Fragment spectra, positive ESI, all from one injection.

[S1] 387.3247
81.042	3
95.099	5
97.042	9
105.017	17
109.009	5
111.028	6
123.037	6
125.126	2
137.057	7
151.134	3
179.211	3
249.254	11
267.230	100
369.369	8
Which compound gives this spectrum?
Ion formula C26H43O2+; adduct and structure open. A better scan would help confirm this. (p = 0.97). Eluted at 43.9 min.
Ranked candidates for C26H42O2 [M+H]+: 2-phenylethenyl octadecanoate, CCCCCCCCCCCCCCCCCC(=O)OC=Cc1ccccc1 (35%); 1-Phenyl-1,3-eicosanedione, CCCCCCCCCCCCCCCCCC(=O)CC(=O)c1ccccc1 (12%); (4-ethenylphenyl) octadecanoate, C=Cc1ccc(OC(=O)CCCCCCCCCCCCCCCCC)cc1 (6%); something else (47%)

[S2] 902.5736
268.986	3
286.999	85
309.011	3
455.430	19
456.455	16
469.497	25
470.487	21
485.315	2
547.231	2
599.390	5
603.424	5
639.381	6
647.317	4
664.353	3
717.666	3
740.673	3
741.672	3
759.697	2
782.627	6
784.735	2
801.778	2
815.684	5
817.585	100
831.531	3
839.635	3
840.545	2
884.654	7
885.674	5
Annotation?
Assigned ions: 599.390 C29H60O10P+, 469.497 C31H65O2+, 456.455 C32H58N+. Ion formula probably C47H85NO13P+. Eluted at 44.0 min.

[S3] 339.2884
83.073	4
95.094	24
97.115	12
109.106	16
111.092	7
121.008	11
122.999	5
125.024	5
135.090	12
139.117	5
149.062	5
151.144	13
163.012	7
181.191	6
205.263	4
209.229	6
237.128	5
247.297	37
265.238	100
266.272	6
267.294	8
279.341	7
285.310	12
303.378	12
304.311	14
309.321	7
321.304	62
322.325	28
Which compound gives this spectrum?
Ion formula C21H39O3+; adduct and structure open. A better scan would help confirm this. Much of the strong signal is not assigned to this ion. Eluted at 44.0 min.

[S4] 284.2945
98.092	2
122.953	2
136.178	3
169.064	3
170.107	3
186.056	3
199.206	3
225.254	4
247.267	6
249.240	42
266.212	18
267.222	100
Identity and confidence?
Ion formula probably C18H38NO+. Much of the strong signal is not assigned to this ion. Eluted at 44.1 min.

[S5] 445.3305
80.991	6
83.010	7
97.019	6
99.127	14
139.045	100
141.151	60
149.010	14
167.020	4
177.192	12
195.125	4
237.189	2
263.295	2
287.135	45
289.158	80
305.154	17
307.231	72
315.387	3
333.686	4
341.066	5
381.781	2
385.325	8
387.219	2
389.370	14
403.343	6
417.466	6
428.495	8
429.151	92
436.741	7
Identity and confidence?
Ion formula probably C28H45O4+. A better scan would help confirm this. Much of the strong signal is not assigned to this ion. Eluted at 44.1 min.

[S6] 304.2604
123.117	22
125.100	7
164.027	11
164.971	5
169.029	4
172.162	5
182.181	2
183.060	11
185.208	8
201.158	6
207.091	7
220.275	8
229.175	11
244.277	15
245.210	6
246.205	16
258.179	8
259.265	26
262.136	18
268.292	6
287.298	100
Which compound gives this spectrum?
Ion formula C18H35NNaO+; adduct and structure open. Another ion of the same compound would help confirm this. Much of the strong signal is not assigned to this ion. Eluted at 44.1 min.

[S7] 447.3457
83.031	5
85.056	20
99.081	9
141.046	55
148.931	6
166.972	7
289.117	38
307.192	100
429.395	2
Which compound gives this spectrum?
Ion C28H47O4+, likely [M+H]+ of C28H46O4; structure open. Much of the strong signal is not assigned to this ion. Eluted at 44.1 min.

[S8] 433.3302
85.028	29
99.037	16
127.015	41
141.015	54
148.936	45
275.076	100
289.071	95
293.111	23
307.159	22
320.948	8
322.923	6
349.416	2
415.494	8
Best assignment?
Ion formula probably C27H45O4+. A better scan would help confirm this. Much of the strong signal is not assigned to this ion. Eluted at 44.3 min.

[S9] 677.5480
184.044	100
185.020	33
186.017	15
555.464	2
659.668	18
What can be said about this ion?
Reads as inorganic or metal-containing ion. A better scan would help confirm this. (p = 0.76). Eluted at 44.4 min.

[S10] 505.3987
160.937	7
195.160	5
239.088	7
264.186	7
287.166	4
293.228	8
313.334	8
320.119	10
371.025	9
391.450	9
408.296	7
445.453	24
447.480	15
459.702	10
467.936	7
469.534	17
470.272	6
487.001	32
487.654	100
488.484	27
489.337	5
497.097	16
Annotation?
Ion formula probably C30H53N2O4+. A better scan would help confirm this. Eluted at 44.6 min.

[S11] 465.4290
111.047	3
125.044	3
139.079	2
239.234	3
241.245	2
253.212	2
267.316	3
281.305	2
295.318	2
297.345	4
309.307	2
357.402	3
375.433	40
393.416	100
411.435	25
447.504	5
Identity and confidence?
Ion formula probably C30H57O3+. Another ion of the same compound would help confirm this. Much of the strong signal is not assigned to this ion. Eluted at 44.7 min.

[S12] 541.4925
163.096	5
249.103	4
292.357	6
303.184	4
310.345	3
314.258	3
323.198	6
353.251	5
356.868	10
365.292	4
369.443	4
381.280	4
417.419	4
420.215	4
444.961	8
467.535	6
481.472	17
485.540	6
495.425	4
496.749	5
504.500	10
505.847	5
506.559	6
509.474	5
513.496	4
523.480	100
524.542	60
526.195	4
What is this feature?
Main product ions: 481.472 C30H61N2O2+, 163.096 C7H15O4+. Ion formula probably C32H65N2O4+. Eluted at 44.8 min.

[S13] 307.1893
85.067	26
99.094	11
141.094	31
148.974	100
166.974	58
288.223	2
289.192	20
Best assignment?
Ion formula C18H27O4+; adduct and structure open. A better scan would help confirm this. Much of the strong signal is not assigned to this ion. Eluted at 44.8 min.

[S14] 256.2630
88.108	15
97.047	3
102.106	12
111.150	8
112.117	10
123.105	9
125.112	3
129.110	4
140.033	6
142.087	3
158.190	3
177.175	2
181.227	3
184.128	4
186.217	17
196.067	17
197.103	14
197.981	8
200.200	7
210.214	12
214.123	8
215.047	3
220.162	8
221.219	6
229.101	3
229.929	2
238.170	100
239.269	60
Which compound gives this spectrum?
Ion formula probably C16H34NO+. Much of the strong signal is not assigned to this ion. Eluted at 44.9 min.

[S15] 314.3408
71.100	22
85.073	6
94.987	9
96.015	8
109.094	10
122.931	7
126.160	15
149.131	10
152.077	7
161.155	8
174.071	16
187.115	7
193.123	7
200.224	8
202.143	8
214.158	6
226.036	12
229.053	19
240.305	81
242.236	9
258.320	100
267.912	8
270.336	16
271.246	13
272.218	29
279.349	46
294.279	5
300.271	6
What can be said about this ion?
Ion formula probably C20H44NO+. A better scan would help confirm this. Much of the strong signal is not assigned to this ion. Eluted at 44.9 min.

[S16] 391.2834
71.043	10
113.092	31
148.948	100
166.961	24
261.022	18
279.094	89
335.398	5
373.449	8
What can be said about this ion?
Ion formula probably C24H39O4+. Much of the strong signal is not assigned to this ion. Eluted at 45.0 min.

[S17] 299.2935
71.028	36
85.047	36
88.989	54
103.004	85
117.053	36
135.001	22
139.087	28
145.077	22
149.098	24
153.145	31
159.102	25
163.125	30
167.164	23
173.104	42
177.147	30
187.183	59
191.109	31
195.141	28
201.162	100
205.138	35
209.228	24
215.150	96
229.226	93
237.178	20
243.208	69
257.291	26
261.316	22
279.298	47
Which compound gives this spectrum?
Ion formula probably C19H39O2+. Much of the strong signal is not assigned to this ion. Eluted at 45.2 min.

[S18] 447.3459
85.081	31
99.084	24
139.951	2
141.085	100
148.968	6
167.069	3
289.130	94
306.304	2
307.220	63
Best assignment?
Ion formula probably C28H47O4+. Much of the strong signal is not assigned to this ion. Eluted at 45.3 min.

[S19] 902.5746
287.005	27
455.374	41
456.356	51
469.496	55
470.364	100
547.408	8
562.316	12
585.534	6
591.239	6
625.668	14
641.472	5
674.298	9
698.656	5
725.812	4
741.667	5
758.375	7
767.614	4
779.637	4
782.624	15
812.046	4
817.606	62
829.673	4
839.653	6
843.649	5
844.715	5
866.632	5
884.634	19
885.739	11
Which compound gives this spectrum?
Ion formula probably C47H85NO13P+. Another ion of the same compound would help confirm this. (p = 0.61). Eluted at 45.3 min.

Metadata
Organism: Homo sapiens
Acquired on: LTQ Orbitrap Velos
Run details: material: Calu-3 2B4 cells; treatment: MERS-CoV delta4b mutant infection; method: lipidomics, positive mode; time: 12 hours
Dataset: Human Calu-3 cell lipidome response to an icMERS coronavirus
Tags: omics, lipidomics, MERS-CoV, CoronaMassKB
